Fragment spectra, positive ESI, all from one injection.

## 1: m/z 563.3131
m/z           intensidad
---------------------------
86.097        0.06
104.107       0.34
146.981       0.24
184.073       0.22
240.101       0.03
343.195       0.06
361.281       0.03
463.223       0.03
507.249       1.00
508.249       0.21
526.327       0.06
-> Mass differences fit C4H8 to 507.249. Low-mass fragments fit 104.107 C5H14NO+. Formula: undetermined. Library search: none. RT 6.9 min.

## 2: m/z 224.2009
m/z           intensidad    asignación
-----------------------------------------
81.034        0.25          C5H5O+ (C9H21N lost)
81.070        0.21          C6H9+ (C8H17NO lost)
95.050        0.14          C6H7O+ (C8H19N lost)
98.060        0.26          C5H8NO+ (C9H18 lost)
109.101       0.15          C8H13+ (C6H13NO lost)
112.075       0.11          C6H10NO+ (C8H16 lost)
123.115       0.11
126.091       0.07          C7H12NO+ (C7H14 lost)
133.102       0.07
150.127       0.07          C10H16N+ (C4H10O lost)
151.111       0.19          C10H15O+ (C4H11N lost)
154.122       0.09          C9H16NO+ (C5H10 lost)
168.138       0.54          C10H18NO+ (C4H8 lost)
224.201       1.00          C14H26NO+ (precursor)
-> Probably FA 10:2 amide of isobutylamine, C14H25NO, as [M+H]+. (p = 0.77). RT 6.8 min.

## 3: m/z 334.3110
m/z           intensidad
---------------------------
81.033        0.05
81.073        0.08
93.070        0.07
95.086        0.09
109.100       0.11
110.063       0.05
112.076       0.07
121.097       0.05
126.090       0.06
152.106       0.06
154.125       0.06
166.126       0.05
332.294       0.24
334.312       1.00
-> Low-mass fragments fit 121.097 C4H13N2O2+, 95.086 C7H11+, 93.070 C7H9+. Formula: undetermined. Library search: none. RT 9.1 min.

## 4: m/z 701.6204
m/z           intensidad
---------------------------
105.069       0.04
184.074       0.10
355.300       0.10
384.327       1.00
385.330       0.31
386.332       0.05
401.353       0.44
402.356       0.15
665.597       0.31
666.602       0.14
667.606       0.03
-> Tentative composition C44H81N2O4+. RT 9.6 min.

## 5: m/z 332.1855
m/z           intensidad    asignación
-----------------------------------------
86.097        0.32          C5H12N+
103.054       0.20          C8H7+
112.076       0.58          C6H10NO+
129.071       0.19
131.049       1.00          C9H7O+
135.042       0.26
157.065       0.32          C11H9O+ (C8H17NO3 lost)
161.061       0.48
185.058       0.09
187.074       0.99
188.080       0.12
229.085       0.11          C14H13O3+ (C5H13NO lost)
314.179       0.11
332.183       0.54          C19H26NO4+ (precursor)
-> Tentative composition C19H26NO4+. This spectrum alone may not be enough to confirm it. (p = 0.63). RT 5.8 min.

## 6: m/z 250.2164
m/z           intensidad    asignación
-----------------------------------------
72.081        0.03          C4H10N+ (C12H18O lost)
81.033        0.09          C5H5O+ (C11H23N lost)
95.046        0.04
95.084        0.05
98.060        0.20          C5H8NO+ (C11H20 lost)
110.097       0.05          C7H12N+ (C9H16O lost)
124.075       0.18          C7H10NO+ (C9H18 lost)
138.089       0.04
150.092       0.08
152.107       0.05          C9H14NO+ (C7H14 lost)
166.121       0.04
179.144       0.04
222.221       0.06          C15H28N+ (CO lost)
250.216       1.00          C16H28NO+ (precursor)
-> A weak lead: FA 12:2 amide of pyrrolidine, C16H27NO, [M+H]+. (p = 0.68). RT 7.5 min.

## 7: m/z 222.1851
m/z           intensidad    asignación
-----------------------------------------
81.034        0.18          C5H5O+ (C9H19N lost)
81.069        0.06          C6H9+ (C8H15NO lost)
95.049        0.09          C6H7O+ (C8H17N lost)
98.060        0.30          C5H8NO+ (C9H16 lost)
109.063       0.05
110.096       0.14          C7H12N+ (C7H12O lost)
124.075       0.27          C7H10NO+ (C7H14 lost)
138.091       0.08          C8H12NO+ (C6H12 lost)
150.091       0.17          C9H12NO+ (C5H12 lost)
151.110       0.10
152.107       0.09          C9H14NO+ (C5H10 lost)
165.113       0.05
194.189       0.07          C13H24N+ (CO lost)
222.185       1.00          C14H24NO+ (precursor)
-> Probably FA 10:2 amide of pyrrolidine, C14H23NO, as [M+H]+. (p = 0.82). RT 6.6 min.

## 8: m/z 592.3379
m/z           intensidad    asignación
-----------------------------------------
104.106       0.30          C5H14NO+
112.077       0.09
131.049       0.07          C9H7O+
146.983       0.15
151.100       0.08
201.055       0.22          C12H9O3+
227.071       0.16          C14H11O3+
286.146       0.21
308.123       0.07          C10H24NNaO6P+
312.161       0.13
329.217       0.08
533.263       1.00          C27H43NaO7P+ (C3H9N lost)
534.267       0.22
592.337       0.17          C30H52NNaO7P+ (precursor)
-> A weak lead: LPC 22:5, C30H52NO7P, [M+Na]+. (p = 0.52). RT 7.1 min.

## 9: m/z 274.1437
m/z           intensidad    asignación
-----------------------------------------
124.076       0.23          C7H10NO+ (piece *C=CC(=O)N1CCCC1)
131.048       0.03
135.044       1.00          C8H7O2+ methylenedioxybenzyl or methoxybenzoyl
136.047       0.08
139.100       0.03
274.143       0.16          C16H20NO3+ (precursor)
-> Likely Piperamide-C5:1, O=C(C=CCCc1ccc2c(c1)OCO2)N1CCCC1 (C16H19NO3, [M+H]+). Class: Benzodioxoles. (p = 0.71). RT 5.5 min.
Candidates for C16H19NO3 [M+H]+, with the chance of each: Piperamide-C5:1, O=C(C=CCCc1ccc2c(c1)OCO2)N1CCCC1, p=0.71; other, p=0.29

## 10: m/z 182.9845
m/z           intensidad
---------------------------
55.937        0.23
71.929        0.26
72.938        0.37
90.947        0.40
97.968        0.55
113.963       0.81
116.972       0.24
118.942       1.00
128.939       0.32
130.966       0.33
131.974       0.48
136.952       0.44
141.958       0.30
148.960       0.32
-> Likely inorganic or metal-containing ion. (p = 0.80). RT 13.4 min.

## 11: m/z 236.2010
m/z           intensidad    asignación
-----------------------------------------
69.071        0.05          C5H9+ (C10H17NO lost)
81.034        0.18          C5H5O+ (C10H21N lost)
86.097        0.05          C5H12N+ (C10H14O lost)
95.049        0.09          C6H7O+ (C9H19N lost)
112.075       0.21          C6H10NO+ (C9H16 lost)
122.096       0.06          C8H12N+ (C7H14O lost)
124.112       0.06          C8H14N+ (C7H12O lost)
138.091       0.18          C8H12NO+ (C7H14 lost)
151.112       0.14          C10H15O+ (C5H11N lost)
152.108       0.06
164.107       0.04          C10H14NO+ (C5H12 lost)
166.123       0.04          C10H16NO+ (C5H10 lost)
208.206       0.10          C14H26N+ (CO lost)
236.201       1.00          C15H26NO+ (precursor)
-> Probably FA 10:2 amide of piperidine, C15H25NO, as [M+H]+. (p = 0.76). RT 7.1 min.

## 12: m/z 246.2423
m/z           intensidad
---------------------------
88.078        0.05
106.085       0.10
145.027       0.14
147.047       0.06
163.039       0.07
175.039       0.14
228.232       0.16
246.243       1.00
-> The ion is C14H32NO2+. RT 5.0 min.

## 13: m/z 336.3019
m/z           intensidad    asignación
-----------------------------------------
126.066       0.13          C5H8N3O+
139.074       0.17          C6H9N3O+•
336.301       1.00          C20H38N3O+ (precursor)
-> Likely formula C20H37N3O ([M+H]+, ion C20H38N3O+). This scan alone may not settle the call. (p = 0.71). RT 7.8 min.

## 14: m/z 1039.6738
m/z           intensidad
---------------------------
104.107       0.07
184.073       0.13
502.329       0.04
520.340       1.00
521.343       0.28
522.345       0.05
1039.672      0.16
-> Tentative composition C52H101N2O14P2+. Some main peaks are unassigned, so the spectrum may be mixed. RT 6.8 min.

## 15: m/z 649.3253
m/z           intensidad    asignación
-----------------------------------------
334.142       0.95
335.145       1.00          C16H24NaO6+
336.155       0.37          C16H25NaO6+•
337.105       0.10          C20H17O5+
337.161       0.08          C16H26NaO6+
352.152       0.10          C19H23NNaO4+
353.155       0.08
-> Tentative composition C38H46N2NaO6+. (p = 0.83). RT 6.5 min.

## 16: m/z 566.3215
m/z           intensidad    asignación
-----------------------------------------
86.097        0.04          C5H12N+
104.107       0.32          C5H14NO+
146.981       0.15          C2H5NaO4P+
184.073       0.31
361.275       0.05
507.248       1.00          C25H41NaO7P+ (C3H9N lost)
508.252       0.27
509.255       0.05
526.329       0.03
566.321       0.13          C28H50NNaO7P+ (precursor)
-> Probably LPC 20:4, C28H50NO7P, as [M+Na]+. (p = 0.85). RT 6.8 min.

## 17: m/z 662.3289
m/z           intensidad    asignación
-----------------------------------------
122.059       0.23          C7H8NO+
140.070       0.14          C7H10NO2+
152.069       0.34
170.083       0.13
188.091       1.00          C8H14NO4+
206.103       0.27          C8H16NO5+
220.039       0.20
294.072       0.11          C10H17NO7P+
359.258       0.95          C23H35O3+
360.262       0.33
560.279       0.24
578.288       0.60          C30H45NO8P+ (CH8O4 lost)
579.295       0.20          C30H46NO8P+•
626.306       0.11          C31H49NO10P+ (2 H2O lost)
-> Tentative composition C31H53NO12P+. (p = 0.67). RT 6.4 min.
Candidates for C31H52NO12P [M+H]+, with the chance of each: CCC=CCC=CCC=CCC=CCC=CCCCC(=O)OCC(O)COP(=O)(O)OCCNCC1(O)OCC(O)C(O)C1O (in silico), p=0.11; CCC=CCC=CCC=CCC=CCC=CCCCC(=O)OC(CO)COP(=O)(O)OCCNCC1(O)OCC(O)C(O)C1O (in silico), p=0.05; other, p=0.84

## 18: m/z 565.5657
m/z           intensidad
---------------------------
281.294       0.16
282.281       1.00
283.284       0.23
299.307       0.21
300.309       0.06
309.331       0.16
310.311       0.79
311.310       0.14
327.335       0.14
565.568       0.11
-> Tentative composition C36H73N2O2+. This spectrum alone may not be enough to confirm it. RT 9.2 min.

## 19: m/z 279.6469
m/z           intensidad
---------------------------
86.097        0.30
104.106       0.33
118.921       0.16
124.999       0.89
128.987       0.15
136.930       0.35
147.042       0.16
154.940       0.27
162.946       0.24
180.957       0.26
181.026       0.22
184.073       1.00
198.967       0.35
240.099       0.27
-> Formula: undetermined. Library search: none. RT 6.7 min.

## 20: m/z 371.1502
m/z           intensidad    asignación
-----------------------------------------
135.044       1.00          C8H7O2+
136.047       0.08
145.066       0.04
146.072       0.05
149.060       0.04
151.076       0.12          C9H11O2+
177.089       0.17
189.090       0.05          C12H13O2+ (C9H10O4 lost)
263.107       0.03
303.099       0.05
304.111       0.03
-> Tentatively Kusunokinin, COc1ccc(CC2COC(=O)C2Cc2ccc3c(c2)OCO3)cc1OC (C21H22O6, [M+H]+). Class: Furanoid lignans. (p = 0.67). RT 6.0 min.
Candidates for C21H22O6 [M+H]+, with the chance of each: Kusunokinin, COc1ccc(CC2COC(=O)C2Cc2ccc3c(c2)OCO3)cc1OC, p=0.67; COc1ccc(CC2COC(=O)C2Cc2cccc3c2OCO3)cc1OC, p=0.04; other, p=0.29

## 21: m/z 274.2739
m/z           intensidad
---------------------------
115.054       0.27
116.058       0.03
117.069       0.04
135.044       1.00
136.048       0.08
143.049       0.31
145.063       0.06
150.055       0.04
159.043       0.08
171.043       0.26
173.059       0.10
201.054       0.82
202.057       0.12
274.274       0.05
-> The ion is C16H36NO2+. RT 5.8 min.

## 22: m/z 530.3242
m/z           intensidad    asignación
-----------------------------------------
91.054        0.05          C7H7+
98.983        0.05
105.070       0.07          C8H9+
107.084       0.07          C8H11+
121.101       0.08          C9H13+
133.102       0.06
173.019       0.08
216.064       0.06          C12H10NO3+
315.265       0.06
358.309       0.27          C24H40NO+ (C3H9O6P lost)
359.320       0.05
389.305       1.00          C25H41O3+ (C2H8NO4P lost)
390.308       0.30
473.261       0.05
-> A weak lead: LPE 22:4, C27H48NO7P, [M+H]+. (p = 0.61). RT 7.2 min.

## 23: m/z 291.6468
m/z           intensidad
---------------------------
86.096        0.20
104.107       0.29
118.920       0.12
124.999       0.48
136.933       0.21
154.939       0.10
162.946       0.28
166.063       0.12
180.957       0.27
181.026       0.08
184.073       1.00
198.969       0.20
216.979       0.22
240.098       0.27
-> Low-mass fragments fit 86.096 C5H12N+. Formula: undetermined. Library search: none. RT 6.8 min.

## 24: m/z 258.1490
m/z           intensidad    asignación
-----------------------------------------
103.055       0.07          C8H7+ (C8H13NO2 lost)
107.049       0.14          C7H7O+ (C9H13NO lost)
115.053       0.05
117.069       0.22          C9H9+ (C7H11NO2 lost)
131.001       0.04
131.048       0.18          C9H7O+ (C7H13NO lost)
145.065       0.27          C10H9O+ (C6H11NO lost)
149.011       0.04
151.100       0.10
152.106       0.04
155.060       0.14
173.059       1.00          C11H9O2+ (C5H11N lost)
174.063       0.10
258.149       0.08          C16H20NO2+ (precursor)
-> Tentative composition C16H20NO2+. This scan alone may not settle the call. (p = 0.86). RT 5.2 min.

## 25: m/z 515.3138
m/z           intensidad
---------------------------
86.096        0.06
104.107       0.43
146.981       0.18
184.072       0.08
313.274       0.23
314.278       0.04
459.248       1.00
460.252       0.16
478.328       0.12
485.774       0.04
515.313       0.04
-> Low-mass fragments fit 104.107 C5H14NO+, 86.096 C5H12N+. Formula: undetermined. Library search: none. RT 7.0 min.

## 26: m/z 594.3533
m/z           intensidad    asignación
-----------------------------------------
104.106       0.24          C5H14NO+
146.981       0.18          C2H5NaO4P+
164.105       0.05
192.100       0.20
201.053       0.05
227.069       0.08          C14H11O3+
286.144       0.07          C17H20NO3+
389.304       0.07          C25H41O3+
535.278       1.00          C27H45NaO7P+ (C3H9N lost)
536.284       0.19
537.288       0.05
574.290       0.04
592.318       0.05
594.350       0.15          C30H54NNaO7P+ (precursor)
-> A weak lead: LPC 22:4, C30H54NO7P, [M+Na]+. (p = 0.51). RT 7.3 min.

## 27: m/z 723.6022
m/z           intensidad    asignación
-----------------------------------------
603.537       0.01          C42H69NO+•
625.516       0.01
666.492       0.01
723.601       1.00          C44H80N2NaO4+ (precursor)
-> Tentative composition C44H80N2NaO4+. This ion alone may not settle the call. (p = 0.73). RT 9.6 min.

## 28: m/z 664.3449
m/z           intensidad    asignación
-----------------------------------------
122.060       0.16          C7H8NO+
140.069       0.19          C7H10NO2+
152.070       0.12          C8H10NO2+
170.081       0.15          C8H12NO3+
188.092       0.62          C8H14NO4+
206.101       0.17
220.037       0.16          C7H11NO5P+
294.074       0.15          C10H17NO7P+
361.274       1.00          C23H37O3+
362.276       0.22
562.293       0.27          C30H45NO7P+ (CH10O5 lost)
563.296       0.10
580.303       0.68          C30H47NO8P+ (CH8O4 lost)
581.304       0.24
-> Likely formula C31H54NO12P ([M+H]+, ion C31H55NO12P+). (p = 0.81). RT 6.7 min.
Candidates for C31H54NO12P [M+H]+, with the chance of each: CCCCCC=CCC=CCC=CCC=CCCCC(=O)OC(CO)COP(=O)(O)OCCNCC1(O)OCC(O)C(O)C1O (in silico), p=0.13; CCCCCC=CCC=CCC=CCC=CCCCC(=O)OCC(O)COP(=O)(O)OCCNCC1(O)OCC(O)C(O)C1O (in silico), p=0.06; other, p=0.81

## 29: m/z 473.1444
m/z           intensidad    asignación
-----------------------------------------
149.022       0.75          C8H5O3+
150.028       0.07
175.039       0.06          C10H7O3+
193.049       0.46          C10H9O4+
263.090       0.05          C14H15O5+
308.129       0.05
359.077       0.04
385.091       0.17          C20H17O8+ (C4H8O2 lost)
386.096       0.08
403.102       0.66          C20H19O9+ (C4H6O lost)
404.103       0.21
429.118       0.99          C22H21O9+ (C2H4O lost)
430.123       0.27
473.143       1.00          C24H25O10+ (precursor)
-> [M+H]+ of C24H24O10; a weak lead is O=C1OCCOCCOC(=O)c2cccc(c2)C(=O)OCCOCCOC(=O)c2cccc1c2 or something close to it. (p = 0.52). RT 6.1 min.
Candidates for C24H24O10 [M+H]+, with the chance of each: O=C1OCCOCCOC(=O)c2ccc(cc2)C(=O)OCCOCCOC(=O)c2ccc1cc2, p=0.30; O=C1OCCOCCOC(=O)c2cccc(c2)C(=O)OCCOCCOC(=O)c2cccc1c2, p=0.26; O=C1OCCOCCOC(=O)c2ccccc2C(=O)OCCOCCOC(=O)c2ccccc21, p=0.05; other, p=0.39

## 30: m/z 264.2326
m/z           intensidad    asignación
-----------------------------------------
81.034        0.10          C5H5O+ (C12H25N lost)
84.080        0.03          C5H10N+ (C12H20O lost)
95.045        0.03
95.086        0.04          C7H11+ (C10H19NO lost)
97.101        0.03          C7H13+ (C10H17NO lost)
112.075       0.14          C6H10NO+ (C11H20 lost)
119.088       0.03
138.091       0.15          C8H12NO+ (C9H18 lost)
152.105       0.04
164.106       0.04
166.122       0.03          C10H16NO+ (C7H14 lost)
179.139       0.08
236.237       0.09          C16H30N+ (CO lost)
264.232       1.00          C17H30NO+ (precursor)
-> A weak lead: FA 12:2 amide of piperidine, C17H29NO, [M+H]+. (p = 0.73). RT 7.9 min.

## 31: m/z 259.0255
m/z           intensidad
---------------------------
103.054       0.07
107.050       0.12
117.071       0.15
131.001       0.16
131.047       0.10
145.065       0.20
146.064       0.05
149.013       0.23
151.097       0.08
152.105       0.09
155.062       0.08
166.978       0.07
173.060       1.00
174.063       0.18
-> Low-mass fragments fit 107.050 C7H7O+, 103.054 C8H7+. Formula: undetermined. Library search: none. RT 5.2 min.

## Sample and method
Source given for the study: food metagenome
Instrument: maXis
Preparation in this study: Standard ethanol extraction of food; C18 reversed-phase UHPLC; Bruker maXis Impact qTOF, positive polarity LC-MS/MS.
Extract: ethanol
Material: Stehly Buffalo Jerkey (Black pepper)
Method: C18 UHPLC, positive mode, maXis Impact
Dataset: GFOP - Food - plate25 complex mixed
Accession: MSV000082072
